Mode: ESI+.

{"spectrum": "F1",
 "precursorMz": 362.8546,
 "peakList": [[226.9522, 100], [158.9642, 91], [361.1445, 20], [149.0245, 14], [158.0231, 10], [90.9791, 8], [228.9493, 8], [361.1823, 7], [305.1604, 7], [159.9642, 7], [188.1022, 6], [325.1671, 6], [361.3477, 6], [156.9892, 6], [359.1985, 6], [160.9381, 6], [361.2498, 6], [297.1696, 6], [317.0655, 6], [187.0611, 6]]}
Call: Reads as inorganic or metal-containing ion. RT = 12.3 min

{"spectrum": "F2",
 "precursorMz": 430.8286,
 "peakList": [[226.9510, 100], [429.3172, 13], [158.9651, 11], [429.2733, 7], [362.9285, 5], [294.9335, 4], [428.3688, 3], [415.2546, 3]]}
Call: Reads as inorganic or metal-containing ion. This scan alone may not settle the call. RT = 12.3 min

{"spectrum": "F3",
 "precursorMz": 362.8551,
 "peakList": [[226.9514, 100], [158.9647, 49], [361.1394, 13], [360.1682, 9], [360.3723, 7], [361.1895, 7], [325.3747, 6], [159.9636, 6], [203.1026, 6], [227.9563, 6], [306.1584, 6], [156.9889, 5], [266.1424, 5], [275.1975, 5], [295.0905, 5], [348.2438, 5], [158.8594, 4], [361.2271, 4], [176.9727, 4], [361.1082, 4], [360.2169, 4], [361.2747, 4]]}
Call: Reads as inorganic or metal-containing ion. RT = 11.8 min

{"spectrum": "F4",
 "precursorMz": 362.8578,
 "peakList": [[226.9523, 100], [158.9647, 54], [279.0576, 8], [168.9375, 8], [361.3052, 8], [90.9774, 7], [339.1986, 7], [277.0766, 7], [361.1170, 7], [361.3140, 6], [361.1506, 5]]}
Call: Reads as inorganic or metal-containing ion. RT = 10.2 min

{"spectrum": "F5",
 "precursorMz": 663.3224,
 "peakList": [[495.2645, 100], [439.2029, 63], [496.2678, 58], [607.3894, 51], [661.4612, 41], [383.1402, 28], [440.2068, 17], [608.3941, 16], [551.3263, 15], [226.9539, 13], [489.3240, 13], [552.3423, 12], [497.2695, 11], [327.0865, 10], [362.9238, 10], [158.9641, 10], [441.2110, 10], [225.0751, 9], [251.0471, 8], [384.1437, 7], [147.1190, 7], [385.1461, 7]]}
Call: Tentative composition C36H48NaO10+. This spectrum alone may not be enough to confirm it. RT = 12.2 min

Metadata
Source: Cyanobacteria
Acquired on: maXis
Preparation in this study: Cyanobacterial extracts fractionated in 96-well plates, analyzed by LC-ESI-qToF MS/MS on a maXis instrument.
Method: LC-ESI-qToF MS/MS, maXis
Dataset: Cyanobacteria
